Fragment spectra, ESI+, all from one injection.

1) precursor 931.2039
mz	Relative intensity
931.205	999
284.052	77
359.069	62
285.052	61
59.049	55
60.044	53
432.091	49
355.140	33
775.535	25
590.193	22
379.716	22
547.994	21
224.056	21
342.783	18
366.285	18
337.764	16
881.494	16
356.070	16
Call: Low-mass fragments fit 60.044 C2H6NO+, 59.049 C3H7O+. No confident formula. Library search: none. Elutes at 6.9 min.

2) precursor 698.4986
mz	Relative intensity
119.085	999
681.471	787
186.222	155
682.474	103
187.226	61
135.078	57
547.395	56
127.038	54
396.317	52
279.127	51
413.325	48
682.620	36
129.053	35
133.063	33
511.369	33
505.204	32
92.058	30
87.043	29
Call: Mass differences fit NH3 to 681.471. Tentative composition C42H68NO7+. Estimated probability 0.72. Elutes at 7.2 min.
Chance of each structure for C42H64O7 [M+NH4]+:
- CCCCCCCCCCCCCCCCCC(=O)OCC(O)C1OC(c2ccc(C)c(C)c2)OC2COC(c3ccc(C)c(C)c3)OC21, p=0.33
- not listed, p=0.67

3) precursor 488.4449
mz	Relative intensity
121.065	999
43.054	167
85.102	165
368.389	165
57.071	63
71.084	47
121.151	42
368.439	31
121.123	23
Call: Tentatively N-Tetracosanoyltyramine, CCCCCCCCCCCCCCCCCCCCCCCC(=O)NCCc1ccc(O)cc1 or a related isomer (C32H57NO2, [M+H]+). Estimated probability 0.67. Elutes at 7.3 min.
Chance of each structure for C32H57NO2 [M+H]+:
- N-Tetracosanoyltyramine, CCCCCCCCCCCCCCCCCCCCCCCC(=O)NCCc1ccc(O)cc1, p=0.35
- N-(4-hydroxyphenyl)hexacosanamide, CCCCCCCCCCCCCCCCCCCCCCCCCC(=O)Nc1ccc(O)cc1, p=0.04
- not listed, p=0.61

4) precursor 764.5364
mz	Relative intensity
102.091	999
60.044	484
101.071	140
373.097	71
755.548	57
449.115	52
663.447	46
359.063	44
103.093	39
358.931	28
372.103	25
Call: Low-mass fragments fit 101.071 C4H9N2O+, 60.044 C2H6NO+. No confident formula. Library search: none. Elutes at 8.1 min.

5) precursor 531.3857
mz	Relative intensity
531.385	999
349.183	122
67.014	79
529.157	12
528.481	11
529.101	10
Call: Ion C27H56NaO8+, likely [M+Na]+ of C27H56O8; structure open. Likely class: Organooxygen compounds. Another ion of the same compound would help confirm this. Estimated probability 0.80. Elutes at 8.6 min.

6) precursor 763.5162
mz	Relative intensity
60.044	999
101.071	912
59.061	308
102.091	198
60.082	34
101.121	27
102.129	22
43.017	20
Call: Low-mass fragments fit 101.071 C4H9N2O+, 60.044 C2H6NO+, 59.061 C2H7N2+. No confident formula. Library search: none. Elutes at 8.7 min.

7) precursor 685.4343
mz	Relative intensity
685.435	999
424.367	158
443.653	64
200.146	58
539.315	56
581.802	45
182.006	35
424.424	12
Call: Composition C42H63NaO4P+; not identified further. Another ion of the same compound would help confirm this. Elutes at 8.8 min.

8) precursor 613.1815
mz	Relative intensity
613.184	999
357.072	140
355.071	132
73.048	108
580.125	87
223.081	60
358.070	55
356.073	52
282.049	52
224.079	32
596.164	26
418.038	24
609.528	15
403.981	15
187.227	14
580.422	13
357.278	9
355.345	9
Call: Reads as siloxane background ion. This scan alone may not settle the call. Estimated probability 0.93. Elutes at 8.8 min.

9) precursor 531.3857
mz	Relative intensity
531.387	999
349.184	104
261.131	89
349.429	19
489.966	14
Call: Tentative composition C27H56NaO8+. Likely class: Organooxygen compounds. Estimated probability 0.70. Elutes at 9.1 min.
Chance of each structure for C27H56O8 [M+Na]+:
- CCCCCCCCCCCCCOCCOCCOCCOCCOCCOCCOCCO, p=0.27
- CC(C)CCCCCCCCCCOCCOCCOCCOCCOCCOCCOCCO, p=0.06
- CCCCC(CCCC)(CCCC)OCCOCCOCCOCCOCCOCCOCCO, p=0.03
- not listed, p=0.64

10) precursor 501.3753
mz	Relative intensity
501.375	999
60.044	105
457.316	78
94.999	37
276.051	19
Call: Tentative composition C26H54NaO7+. This scan alone may not settle the call. Elutes at 9.3 min.

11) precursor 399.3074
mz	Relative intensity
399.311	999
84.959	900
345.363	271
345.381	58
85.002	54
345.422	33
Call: Tentative composition C21H44NaO5+. This scan alone may not settle the call. Much of the strong signal is not assigned to this ion. Elutes at 9.3 min.

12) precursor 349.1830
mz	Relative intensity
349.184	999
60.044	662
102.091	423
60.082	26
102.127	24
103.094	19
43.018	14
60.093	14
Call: Low-mass fragments fit 60.044 C2H6NO+. No confident formula. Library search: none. Elutes at 9.7 min.

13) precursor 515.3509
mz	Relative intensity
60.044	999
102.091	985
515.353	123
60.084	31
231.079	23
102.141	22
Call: Low-mass fragments fit 60.044 C2H6NO+. Ranked ion formulas (unconfirmed): C27H51N2O5S+ (score 0.40, explains 89%). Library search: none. Elutes at 9.7 min.

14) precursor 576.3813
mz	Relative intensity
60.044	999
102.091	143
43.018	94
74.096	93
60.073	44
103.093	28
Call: Low-mass fragments fit 74.096 C4H12N+, 60.044 C2H6NO+, 43.018 C2H3O+. Ranked ion formulas (unconfirmed): C33H55NO5P+ (score 0.12, explains 78%). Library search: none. Elutes at 9.7 min.

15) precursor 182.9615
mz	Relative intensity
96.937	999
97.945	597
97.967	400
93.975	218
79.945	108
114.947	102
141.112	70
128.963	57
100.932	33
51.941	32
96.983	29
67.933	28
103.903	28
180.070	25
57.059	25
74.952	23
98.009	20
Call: Reads as inorganic or metal-containing ion. Estimated probability 0.80. Elutes at 9.8 min.

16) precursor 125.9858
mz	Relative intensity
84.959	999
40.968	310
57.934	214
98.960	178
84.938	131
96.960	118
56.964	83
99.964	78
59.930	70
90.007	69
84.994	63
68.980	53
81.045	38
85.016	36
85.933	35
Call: Reads as inorganic or metal-containing ion. This scan alone may not settle the call. Estimated probability 0.78. Elutes at 9.9 min.

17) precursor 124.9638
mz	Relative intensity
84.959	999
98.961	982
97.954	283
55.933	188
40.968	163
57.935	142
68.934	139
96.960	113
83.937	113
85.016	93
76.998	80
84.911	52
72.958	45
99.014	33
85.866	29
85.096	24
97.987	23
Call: Reads as inorganic or metal-containing ion. Estimated probability 0.80. Elutes at 9.9 min.

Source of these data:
Source: Thapsia garganica
Preparation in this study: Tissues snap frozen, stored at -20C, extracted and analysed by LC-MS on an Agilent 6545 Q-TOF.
Project: Thapsia Chemical Defense
